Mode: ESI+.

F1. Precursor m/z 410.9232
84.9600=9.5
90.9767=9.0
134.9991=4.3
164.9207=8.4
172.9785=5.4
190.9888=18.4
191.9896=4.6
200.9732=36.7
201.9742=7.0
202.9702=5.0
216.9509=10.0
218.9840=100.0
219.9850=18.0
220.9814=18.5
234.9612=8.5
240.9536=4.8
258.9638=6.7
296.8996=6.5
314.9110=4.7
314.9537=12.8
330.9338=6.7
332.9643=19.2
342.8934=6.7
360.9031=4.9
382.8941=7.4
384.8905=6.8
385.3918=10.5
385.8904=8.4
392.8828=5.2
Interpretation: Likely inorganic or metal-containing ion. Estimated probability 0.80. tR 0.6 min.

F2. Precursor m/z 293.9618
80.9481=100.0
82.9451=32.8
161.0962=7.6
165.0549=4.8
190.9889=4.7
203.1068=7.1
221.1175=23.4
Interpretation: Likely inorganic or metal-containing ion. This scan alone may not settle the call. Estimated probability 0.78. tR 0.6 min.

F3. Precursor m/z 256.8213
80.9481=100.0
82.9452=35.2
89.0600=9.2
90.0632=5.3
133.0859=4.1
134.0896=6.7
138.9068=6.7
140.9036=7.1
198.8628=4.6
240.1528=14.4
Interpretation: Likely inorganic or metal-containing ion. Estimated probability 0.80. tR 0.8 min.

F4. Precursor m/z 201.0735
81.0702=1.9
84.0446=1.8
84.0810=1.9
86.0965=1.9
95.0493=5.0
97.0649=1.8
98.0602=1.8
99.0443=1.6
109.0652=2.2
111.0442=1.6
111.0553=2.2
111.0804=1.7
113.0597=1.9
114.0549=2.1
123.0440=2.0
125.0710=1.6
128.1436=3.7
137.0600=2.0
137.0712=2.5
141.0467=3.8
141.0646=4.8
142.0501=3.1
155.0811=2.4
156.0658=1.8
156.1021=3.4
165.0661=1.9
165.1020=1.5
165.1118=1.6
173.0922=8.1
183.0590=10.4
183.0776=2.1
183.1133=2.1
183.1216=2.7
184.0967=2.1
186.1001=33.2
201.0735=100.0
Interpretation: Best ion formula, uncertain: C7H14NaO5+. This scan alone may not settle the call. tR 0.9 min.

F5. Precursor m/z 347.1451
83.0493=54.7 (C5H7O+)
84.0447=34.2 (C4H6NO+)
84.0810=59.3 (C5H10N+)
86.0601=43.3 (C4H8NO+)
86.0964=58.2 (C5H12N+)
91.0546=30.2 (C7H7+)
95.0491=29.7 (C6H7O+)
95.0857=34.0 (C7H11+)
97.0651=35.5 (C6H9O+)
99.0442=42.3 (C5H7O2+)
110.0602=40.2 (C6H8NO+)
113.0602=32.2 (C6H9O2+)
125.0713=44.1 (C6H9N2O+)
128.0708=34.2 (C6H10NO2+)
129.0549=30.9 (C6H9O3+)
129.1026=100.0 (C6H13N2O+)
138.0548=63.4 (C7H8NO2+)
168.0651=33.8 (C8H10NO3+)
175.0755=30.3 (C11H11O2+)
187.0579=65.6
201.0737=82.2
211.1080=41.5 (C10H15N2O3+)
247.0570=32.8 (C8H11N2O7+)
266.0718=31.0
269.1133=43.8 (C12H17N2O5+ (C2H6O3 lost))
288.1319=40.1 (C12H20N2O6+•)
303.0953=50.1 (C12H17NO8+•)
303.1353=50.2
303.1711=49.3
312.0802=39.8
312.1171=33.3
315.1325=36.7
317.1359=30.1
329.0788=67.8
329.1145=44.6
330.0878=35.1
Interpretation: Best ion formula, uncertain: C14H23N2O8+. This ion alone may not settle the call. Estimated probability 0.73. tR 0.9 min.

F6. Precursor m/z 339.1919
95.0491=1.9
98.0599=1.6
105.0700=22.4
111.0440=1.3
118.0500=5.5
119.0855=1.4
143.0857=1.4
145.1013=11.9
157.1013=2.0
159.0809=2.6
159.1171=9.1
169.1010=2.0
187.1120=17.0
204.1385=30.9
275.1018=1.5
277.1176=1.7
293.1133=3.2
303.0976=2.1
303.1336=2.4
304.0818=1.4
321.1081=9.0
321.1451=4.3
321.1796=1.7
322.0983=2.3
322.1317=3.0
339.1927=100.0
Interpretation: Tentative formulas, best first: C17H27N2O5+ (score 0.81, explains 66%). The first would be C17H26N2O5 as [M+H]+. Assuming C17H27N2O5+: assigned ions: 277.1176 C14H17N2O4+, 204.1385 C13H18NO+, 187.1120 C13H15O+, 169.1010 C13H13+, 159.1171 C12H15+, 159.0809 C11H11O+, 157.1013 C12H13+, 143.0857 C11H11+, 119.0855 C9H11+, 118.0500 C4H8NO3+, 111.0440 C6H7O2+, 105.0700 C8H9+, 98.0599 C5H8NO+, 95.0491 C6H7O+. tR 1.1 min.

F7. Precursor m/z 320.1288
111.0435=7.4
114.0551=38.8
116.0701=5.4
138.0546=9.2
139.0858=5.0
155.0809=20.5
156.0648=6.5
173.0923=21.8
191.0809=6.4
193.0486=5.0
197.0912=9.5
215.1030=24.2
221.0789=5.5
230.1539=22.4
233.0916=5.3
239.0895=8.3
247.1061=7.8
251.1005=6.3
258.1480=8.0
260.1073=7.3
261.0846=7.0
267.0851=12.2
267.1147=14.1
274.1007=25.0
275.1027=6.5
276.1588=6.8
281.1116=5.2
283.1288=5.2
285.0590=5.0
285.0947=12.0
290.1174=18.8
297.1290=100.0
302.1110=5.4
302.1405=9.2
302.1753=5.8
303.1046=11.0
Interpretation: Neutral losses: CH2O to 290.1174. Small ions: 173.0923 C7H13N2O3+, 114.0551 C5H8NO2+. tR 1.5 min.

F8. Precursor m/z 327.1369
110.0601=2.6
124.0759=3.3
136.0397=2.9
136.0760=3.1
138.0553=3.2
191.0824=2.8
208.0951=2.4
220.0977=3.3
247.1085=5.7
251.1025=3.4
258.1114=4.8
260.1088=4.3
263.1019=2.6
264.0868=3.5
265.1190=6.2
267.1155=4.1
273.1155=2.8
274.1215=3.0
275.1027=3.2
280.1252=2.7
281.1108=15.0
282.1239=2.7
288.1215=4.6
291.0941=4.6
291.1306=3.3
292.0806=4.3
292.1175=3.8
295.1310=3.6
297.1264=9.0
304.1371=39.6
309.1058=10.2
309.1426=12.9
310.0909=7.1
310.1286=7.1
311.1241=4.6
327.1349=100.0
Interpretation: Neutral losses: CH2O to 297.1264, C2H4O2 to 267.1155. Small ions: 138.0553 C7H8NO2+, 136.0760 C8H10NO+, 124.0759 C7H10NO+, 110.0601 C6H8NO+. tR 2.0 min.

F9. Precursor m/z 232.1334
86.0965=0.9 (C5H12N+)
95.0491=1.2 (C6H7O+)
96.0445=1.1 (C5H6NO+)
98.0601=1.4 (C5H8NO+)
105.0700=1.0 (C8H9+)
109.0649=0.8 (C7H9O+)
111.0444=1.0 (C6H7O2+)
113.0596=1.1 (C6H9O2+)
126.0550=2.4 (C6H8NO2+)
128.0709=0.7 (C6H10NO2+)
133.1012=0.7
137.0600=0.8 (C8H9O2+ (C6H9N lost))
138.0551=12.3 (C7H8NO2+ (C7H10 lost))
140.0707=4.5 (C7H10NO2+ (C7H8 lost))
141.0546=3.1
144.0809=1.1 (C10H10N+ (C4H8O2 lost))
151.0755=4.4 (C9H11O2+ (C5H7N lost))
154.0865=0.8 (C8H12NO2+ (C6H6 lost))
155.0706=1.2
158.0813=0.8
160.1116=1.0 (C11H14N+ (C3H4O2 lost))
168.0657=2.3
169.0861=1.5
172.0967=1.0
179.0705=2.3
179.1067=1.3 (C11H15O2+ (C3H3N lost))
182.0814=1.1
186.1279=2.3 (C13H16N+ (CH2O2 lost))
197.0809=5.0
197.1174=2.4
200.0922=1.0
214.1057=0.9
214.1234=1.2 (C14H16NO+ (H2O lost))
215.0922=2.9
215.1280=1.0
232.1334=100.0 (C14H18NO2+ (precursor))
Interpretation: C14H18NO2+; most likely C14H17NO2 as [M+H]+. No structure assigned. Estimated probability 0.72. tR 2.2 min.

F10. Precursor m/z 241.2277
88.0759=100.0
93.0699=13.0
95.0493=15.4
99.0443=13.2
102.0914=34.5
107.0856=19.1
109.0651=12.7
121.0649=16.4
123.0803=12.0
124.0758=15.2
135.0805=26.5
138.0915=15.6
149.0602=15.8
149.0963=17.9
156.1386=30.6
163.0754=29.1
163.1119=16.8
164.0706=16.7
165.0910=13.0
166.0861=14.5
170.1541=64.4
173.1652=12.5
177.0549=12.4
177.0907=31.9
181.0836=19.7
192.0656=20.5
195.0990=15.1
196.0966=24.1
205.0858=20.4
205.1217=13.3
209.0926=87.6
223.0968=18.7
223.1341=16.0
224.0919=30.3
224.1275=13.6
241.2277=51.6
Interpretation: Neutral losses: C5H8 to 173.1652. Small ions: 173.1652 C9H21N2O+, 170.1541 C10H20NO+, 156.1386 C9H18NO+, 102.0914 C5H12NO+, 88.0759 C4H10NO+. tR 3.0 min.

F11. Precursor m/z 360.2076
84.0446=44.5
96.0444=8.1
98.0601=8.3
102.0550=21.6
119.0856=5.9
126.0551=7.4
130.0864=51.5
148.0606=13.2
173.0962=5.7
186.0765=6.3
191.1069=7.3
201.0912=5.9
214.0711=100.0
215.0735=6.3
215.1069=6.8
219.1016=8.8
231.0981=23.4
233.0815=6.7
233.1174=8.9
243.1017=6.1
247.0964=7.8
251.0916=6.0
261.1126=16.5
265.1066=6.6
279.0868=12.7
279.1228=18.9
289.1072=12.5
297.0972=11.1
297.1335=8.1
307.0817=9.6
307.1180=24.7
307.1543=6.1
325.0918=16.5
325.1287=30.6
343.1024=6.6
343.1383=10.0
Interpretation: Small ions: 148.0606 C5H10NO4+, 130.0864 C6H12NO2+, 126.0551 C6H8NO2+, 119.0856 C9H11+, 102.0550 C4H8NO2+, 98.0601 C5H8NO+, 96.0444 C5H6NO+, 84.0446 C4H6NO+. tR 3.5 min.

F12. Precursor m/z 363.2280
93.0701=4.0 (C7H9+)
95.0494=4.0 (C6H7O+)
95.0856=11.4 (C7H11+)
105.0700=21.8 (C8H9+)
109.0648=4.7 (C7H9O+)
109.1012=6.9 (C8H13+)
118.0500=7.0 (C4H8NO3+)
119.0856=11.8 (C9H11+)
124.1123=4.3 (C8H14N+)
135.0806=4.0 (C9H11O+)
145.1013=5.5
147.0805=3.5 (C10H11O+)
148.1121=5.3 (C10H14N+)
150.1279=4.1 (C10H16N+)
169.1012=8.0 (C13H13+)
211.1485=3.6 (C16H19+)
229.1593=7.6 (C16H21O+)
245.1539=6.9 (C16H21O2+)
246.1849=6.6 (C16H24NO+)
264.1954=5.5 (C16H26NO2+ (C4H5NO2 lost))
282.1065=4.5
299.1313=4.1
300.1176=4.6
303.1321=4.5
310.1057=3.7
310.1323=3.6
317.1461=5.2
319.2021=28.9 (C18H27N2O3+ (C2H4O lost))
328.1131=5.3
331.1289=7.1
345.1053=3.4
345.1435=19.9
345.1809=5.0
346.1261=5.3
346.2376=4.2
363.2280=100.0 (C20H31N2O4+ (precursor))
Interpretation: The ion is C20H31N2O4+. This scan alone may not settle the call. Estimated probability 0.91. tR 3.9 min.

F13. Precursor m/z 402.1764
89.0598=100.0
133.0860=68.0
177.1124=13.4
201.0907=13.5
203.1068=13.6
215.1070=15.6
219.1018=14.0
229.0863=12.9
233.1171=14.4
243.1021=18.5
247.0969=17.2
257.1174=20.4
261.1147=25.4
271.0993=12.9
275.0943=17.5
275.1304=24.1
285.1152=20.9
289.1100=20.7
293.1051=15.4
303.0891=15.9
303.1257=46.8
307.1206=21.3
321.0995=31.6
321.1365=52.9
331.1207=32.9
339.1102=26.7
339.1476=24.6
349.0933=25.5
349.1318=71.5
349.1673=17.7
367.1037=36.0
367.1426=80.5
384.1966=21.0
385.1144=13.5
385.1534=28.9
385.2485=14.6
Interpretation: The ion is C18H28NO9+. This scan alone may not settle the call. tR 3.9 min.

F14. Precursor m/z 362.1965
109.0650=4.0 (C7H9O+)
124.1123=3.5 (C8H14N+)
135.0805=6.8 (C9H11O+)
167.0708=3.4 (C9H11O3+)
179.0705=3.6 (C10H11O3+)
193.0860=3.8 (C11H13O3+)
207.1019=3.6 (C12H15O3+)
221.0812=4.6 (C12H13O4+)
231.1016=4.2 (C14H15O3+)
235.0970=5.7 (C13H15O4+)
239.0916=4.3 (C12H15O5+)
249.0762=5.5 (C13H13O5+)
249.1123=4.8 (C14H17O4+)
253.1071=6.5 (C13H17O5+)
263.0918=5.2 (C14H15O5+ (C6H13N lost))
263.1280=6.2 (C15H19O4+ (C5H9NO lost))
267.0867=5.5
267.1228=3.4 (C14H19O5+ (C6H9N lost))
272.2012=3.4 (C18H26NO+ (C2H2O4 lost))
277.1075=3.4 (C15H17O5+ (C5H11N lost))
281.1022=9.6
281.1380=5.1 (C15H21O5+ (C5H7N lost))
285.0973=3.2
291.1230=5.7 (C16H19O5+ (C4H9N lost))
295.0813=3.3
295.1178=4.0
299.1128=7.0
300.1963=16.6 (C19H26NO2+ (CH2O3 lost))
309.0968=7.3
309.1332=10.2
316.1915=9.6 (C19H26NO3+ (CH2O2 lost))
318.2072=7.2 (C19H28NO3+ (CO2 lost))
327.1073=10.9
327.1440=9.4
344.1515=4.3
362.1963=100.0 (C20H28NO5+ (precursor))
Interpretation: C20H28NO5+; most likely C20H27NO5 as [M+H]+. No structure assigned. Estimated probability 0.78. tR 4.3 min.

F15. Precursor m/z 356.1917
117.0547=100.0 (C5H9O3+)
161.0811=6.9 (C7H13O4+)
215.1070=4.1
229.1225=5.0
257.1176=5.5
275.1282=9.5
293.1389=7.6
303.1233=11.3
303.1595=5.9
321.0969=5.0
321.1339=18.9
321.1706=5.5
339.1451=13.6
Interpretation: [M+NH4]+ of C14H26O9; a weak lead is COC(=O)COCCOCCOCCOCCOCC(=O)OC or something close to it. Estimated probability 0.51. tR 4.7 min.
Structure candidates for C14H26O9 [M+NH4]+, most likely first: COC(=O)COCCOCCOCCOCCOCC(=O)OC: 8%; O=C(O)CCOCCOCCOCCOCCOCCC(=O)O: 5%; not listed: 87%

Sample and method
Source given for the study: Ocean Environmental Samples
MS platform: Q Exactive
Method: Q Exactive LC-MS
Title: 220420 PlumesBlooms EnvMetabOrbi
Keywords: Ocean
